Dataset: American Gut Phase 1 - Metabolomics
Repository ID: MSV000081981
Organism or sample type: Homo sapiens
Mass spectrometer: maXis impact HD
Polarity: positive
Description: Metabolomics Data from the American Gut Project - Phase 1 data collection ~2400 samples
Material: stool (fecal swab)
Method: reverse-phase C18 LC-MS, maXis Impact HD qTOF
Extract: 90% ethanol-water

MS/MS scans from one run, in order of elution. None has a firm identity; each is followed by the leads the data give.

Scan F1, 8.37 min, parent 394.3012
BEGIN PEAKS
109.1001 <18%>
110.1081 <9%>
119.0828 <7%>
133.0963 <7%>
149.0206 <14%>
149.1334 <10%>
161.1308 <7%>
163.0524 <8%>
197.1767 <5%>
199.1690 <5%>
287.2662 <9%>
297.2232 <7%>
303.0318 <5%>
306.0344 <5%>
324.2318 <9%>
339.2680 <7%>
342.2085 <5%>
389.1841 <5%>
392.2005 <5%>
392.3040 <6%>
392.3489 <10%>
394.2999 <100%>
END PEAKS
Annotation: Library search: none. Formula: undetermined. Low-mass fragments fit 161.1308 C12H17+, 109.1001 C8H13+.

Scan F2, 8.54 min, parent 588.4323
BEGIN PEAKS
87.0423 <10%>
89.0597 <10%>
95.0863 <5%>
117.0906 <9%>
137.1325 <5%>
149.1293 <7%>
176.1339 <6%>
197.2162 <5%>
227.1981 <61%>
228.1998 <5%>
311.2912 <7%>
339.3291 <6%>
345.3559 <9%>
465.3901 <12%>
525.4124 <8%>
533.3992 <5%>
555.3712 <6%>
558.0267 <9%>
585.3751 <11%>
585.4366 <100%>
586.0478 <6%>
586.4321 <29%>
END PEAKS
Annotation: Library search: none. Formula: undetermined. Low-mass fragments fit 137.1325 C10H17+, 117.0906 C6H13O2+, 89.0597 C4H9O2+.

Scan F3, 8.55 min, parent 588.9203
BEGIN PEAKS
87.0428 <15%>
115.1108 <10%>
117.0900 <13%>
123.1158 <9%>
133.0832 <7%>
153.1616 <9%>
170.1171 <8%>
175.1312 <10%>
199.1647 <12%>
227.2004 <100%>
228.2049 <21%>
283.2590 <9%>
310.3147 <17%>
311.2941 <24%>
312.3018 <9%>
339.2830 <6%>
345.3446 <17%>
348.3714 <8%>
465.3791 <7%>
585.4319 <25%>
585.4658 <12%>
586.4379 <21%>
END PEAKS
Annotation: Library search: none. Formula: undetermined. Low-mass fragments fit 170.1171 C9H16NO2+, 153.1616 C11H21+, 123.1158 C9H15+, 87.0428 C4H7O2+.

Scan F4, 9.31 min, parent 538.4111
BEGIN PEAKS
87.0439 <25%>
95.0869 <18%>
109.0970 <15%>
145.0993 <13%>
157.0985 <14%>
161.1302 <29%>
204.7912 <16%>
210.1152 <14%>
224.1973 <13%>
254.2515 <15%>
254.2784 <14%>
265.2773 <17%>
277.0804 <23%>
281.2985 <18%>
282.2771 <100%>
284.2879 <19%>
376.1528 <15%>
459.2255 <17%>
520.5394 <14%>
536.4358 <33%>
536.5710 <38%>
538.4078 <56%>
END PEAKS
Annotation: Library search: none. Formula: undetermined. Low-mass fragments fit 87.0439 C4H7O2+.

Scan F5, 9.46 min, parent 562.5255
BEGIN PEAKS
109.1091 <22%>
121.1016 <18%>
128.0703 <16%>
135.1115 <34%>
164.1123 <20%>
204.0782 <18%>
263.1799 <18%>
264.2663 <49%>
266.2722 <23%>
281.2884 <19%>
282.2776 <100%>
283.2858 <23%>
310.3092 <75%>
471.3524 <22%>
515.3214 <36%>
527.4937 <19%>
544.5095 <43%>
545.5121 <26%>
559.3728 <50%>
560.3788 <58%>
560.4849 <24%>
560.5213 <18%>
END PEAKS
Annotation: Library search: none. Formula: undetermined. Low-mass fragments fit 135.1115 C5H15N2O2+, 128.0703 C6H10NO2+.
